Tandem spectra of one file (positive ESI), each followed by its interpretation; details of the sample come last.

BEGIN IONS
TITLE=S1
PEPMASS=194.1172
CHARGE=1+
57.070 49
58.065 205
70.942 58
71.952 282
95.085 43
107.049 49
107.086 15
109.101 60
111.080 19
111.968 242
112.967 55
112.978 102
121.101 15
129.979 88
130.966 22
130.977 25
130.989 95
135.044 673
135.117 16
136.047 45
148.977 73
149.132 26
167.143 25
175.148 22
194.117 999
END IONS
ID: Ion C11H16NO2+, likely [M]+ of C11H16NO2; structure open. Elutes at 288 s.

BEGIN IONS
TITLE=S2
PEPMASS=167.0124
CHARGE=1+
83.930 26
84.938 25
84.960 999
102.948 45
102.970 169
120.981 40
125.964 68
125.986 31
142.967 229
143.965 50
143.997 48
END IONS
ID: Likely inorganic or metal-containing ion. Confidence 0.80. Elutes at 318 s.

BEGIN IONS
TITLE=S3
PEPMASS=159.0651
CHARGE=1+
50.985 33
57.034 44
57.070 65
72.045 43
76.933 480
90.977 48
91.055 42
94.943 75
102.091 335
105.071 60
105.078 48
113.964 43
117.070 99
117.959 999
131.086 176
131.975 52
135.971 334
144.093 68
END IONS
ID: Likely inorganic or metal-containing ion. A better scan would help confirm this. Confidence 0.78. Elutes at 288 s.

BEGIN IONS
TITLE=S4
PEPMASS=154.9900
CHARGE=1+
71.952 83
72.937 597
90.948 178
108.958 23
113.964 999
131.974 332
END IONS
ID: Likely inorganic or metal-containing ion. Confidence 0.80. Elutes at 264 s.

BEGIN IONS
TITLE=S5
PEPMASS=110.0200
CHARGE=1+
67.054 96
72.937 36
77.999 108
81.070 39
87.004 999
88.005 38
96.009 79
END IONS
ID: Probably not a sample metabolite as such: magnesium adduct ion, MgC2H4N3O+. A better scan would help confirm this. Confidence 0.90. Elutes at 289 s.

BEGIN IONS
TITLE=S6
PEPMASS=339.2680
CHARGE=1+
97.065 34 C6H9O+
107.086 48 C8H11+
121.101 47 C9H13+
159.116 123 C12H15+
161.131 45 C12H17+
213.165 41
248.142 41
257.148 76
292.895 41
307.685 53
321.257 593 C24H33+
339.269 999 precursor
END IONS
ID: Tentative composition C24H35O+. Confidence 0.81. Elutes at 297 s.
Candidates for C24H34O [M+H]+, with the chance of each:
- CC12CCC3C(CCC4CC(=C5C=CC=C5)CCC43C)C1CCC2O: 17%
- C=C1C=C2C(C)=CC3C(CCC4(C)C3CCC4(O)C(=C)C)C2(C)CC1: 8%
- C=C1CC2(CC)C(CCC23OCCC3=C)C2CCC3C=CCCC3C12: 7%
- other: 68%

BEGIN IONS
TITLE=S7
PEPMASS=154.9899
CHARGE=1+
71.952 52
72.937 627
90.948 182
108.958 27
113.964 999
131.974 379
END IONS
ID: Likely inorganic or metal-containing ion. Confidence 0.80. Elutes at 278 s.

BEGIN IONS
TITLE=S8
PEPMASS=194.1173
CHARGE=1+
58.066 189 C3H8N+
70.942 60
71.952 298
107.049 43 C7H7O+
111.968 283
112.966 55
112.978 105
122.097 15
129.979 100
130.967 17
130.978 16
130.989 68
135.044 704 C8H7O2+
135.117 16
136.047 17
147.117 19
148.977 53
175.149 17
194.117 999 precursor
END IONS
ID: Ion C11H16NO2+, likely [M]+ of C11H16NO2; structure open. Confidence 0.81. Elutes at 299 s.
Candidates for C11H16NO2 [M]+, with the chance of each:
- (4-carboxyphenyl)methyl-trimethylazanium, C[N+](C)(C)Cc1ccc(C(=O)O)cc1: 48%
- (3-carboxyphenyl)methyl-trimethylazanium, C[N+](C)(C)Cc1cccc(C(=O)O)c1: 3%
- other: 49%

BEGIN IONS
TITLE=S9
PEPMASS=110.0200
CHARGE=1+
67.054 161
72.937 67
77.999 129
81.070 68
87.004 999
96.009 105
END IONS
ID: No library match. No confident formula. Elutes at 278 s.

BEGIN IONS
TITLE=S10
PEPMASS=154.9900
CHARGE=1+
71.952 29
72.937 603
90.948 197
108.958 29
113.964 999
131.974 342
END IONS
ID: Likely inorganic or metal-containing ion. Confidence 0.80. Elutes at 317 s.

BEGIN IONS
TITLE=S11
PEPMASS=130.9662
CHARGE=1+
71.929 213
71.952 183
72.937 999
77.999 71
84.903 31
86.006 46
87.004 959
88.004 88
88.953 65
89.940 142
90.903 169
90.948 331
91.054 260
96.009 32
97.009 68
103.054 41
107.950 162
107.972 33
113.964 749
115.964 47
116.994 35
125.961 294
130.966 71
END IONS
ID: Likely inorganic or metal-containing ion. Confidence 0.80. Elutes at 289 s.

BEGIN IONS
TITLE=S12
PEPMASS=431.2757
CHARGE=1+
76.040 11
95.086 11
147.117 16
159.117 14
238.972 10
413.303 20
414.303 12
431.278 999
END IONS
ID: The ion is C24H40NaO5+. A better scan would help confirm this. Elutes at 284 s.

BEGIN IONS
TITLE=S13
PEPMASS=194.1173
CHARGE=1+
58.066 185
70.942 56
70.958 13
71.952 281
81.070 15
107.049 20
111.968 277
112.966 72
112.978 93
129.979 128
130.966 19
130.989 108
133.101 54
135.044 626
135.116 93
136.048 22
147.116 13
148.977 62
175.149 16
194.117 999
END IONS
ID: Ion C11H16NO2+, likely [M]+ of C11H16NO2; structure open. Elutes at 313 s.

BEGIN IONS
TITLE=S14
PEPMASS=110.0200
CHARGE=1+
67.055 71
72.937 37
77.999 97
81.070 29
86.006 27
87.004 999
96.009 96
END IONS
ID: Probably not a sample metabolite as such: magnesium adduct ion, MgC2H4N3O+. A better scan would help confirm this. Confidence 0.90. Elutes at 300 s.

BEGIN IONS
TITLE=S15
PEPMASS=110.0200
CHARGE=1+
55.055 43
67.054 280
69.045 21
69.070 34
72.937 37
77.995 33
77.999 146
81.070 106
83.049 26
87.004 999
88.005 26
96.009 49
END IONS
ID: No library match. No confident formula. Elutes at 266 s.

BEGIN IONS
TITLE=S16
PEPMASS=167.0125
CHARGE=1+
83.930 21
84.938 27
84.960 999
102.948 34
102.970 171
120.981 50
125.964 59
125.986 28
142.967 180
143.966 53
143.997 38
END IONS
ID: Likely inorganic or metal-containing ion. Confidence 0.80. Elutes at 289 s.

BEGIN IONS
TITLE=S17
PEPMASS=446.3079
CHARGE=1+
63.079 40
69.970 43
75.026 999 C3H7S+
92.053 180 C3H10NS+
115.927 48
120.013 50
147.117 51 C11H15+
159.117 72 C12H15+
237.081 49
271.207 64 C19H27O+
337.253 63 C24H33O+
388.317 53
428.300 71 C27H42NOS+
446.309 318 precursor
END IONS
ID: Tentative composition C27H44NO2S+. Confidence 0.51. Elutes at 292 s.
Candidates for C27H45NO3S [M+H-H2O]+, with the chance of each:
- CSCCNC(=O)CCC(C)C1CCC2C3C(=O)CC4CC(O)CCC4(C)C3CCC12C (in silico): 14%
- other: 86%

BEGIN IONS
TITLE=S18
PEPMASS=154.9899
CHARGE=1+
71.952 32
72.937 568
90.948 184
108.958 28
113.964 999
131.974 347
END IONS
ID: Likely inorganic or metal-containing ion. Confidence 0.80. Elutes at 291 s.

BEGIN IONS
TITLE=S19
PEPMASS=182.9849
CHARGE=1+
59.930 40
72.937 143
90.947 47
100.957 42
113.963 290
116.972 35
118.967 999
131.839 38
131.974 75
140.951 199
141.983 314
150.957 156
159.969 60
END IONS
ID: Likely inorganic or metal-containing ion. Confidence 0.80. Elutes at 287 s.

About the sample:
Organism or sample type: Rattus norvegicus
Acquired on: Q Exactive
Extract: 50% MeOH
Method: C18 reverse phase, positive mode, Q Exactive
Material: cecum
Setting: site MI
Dataset: CMI - SEED - Cecum Metabolomics
Repository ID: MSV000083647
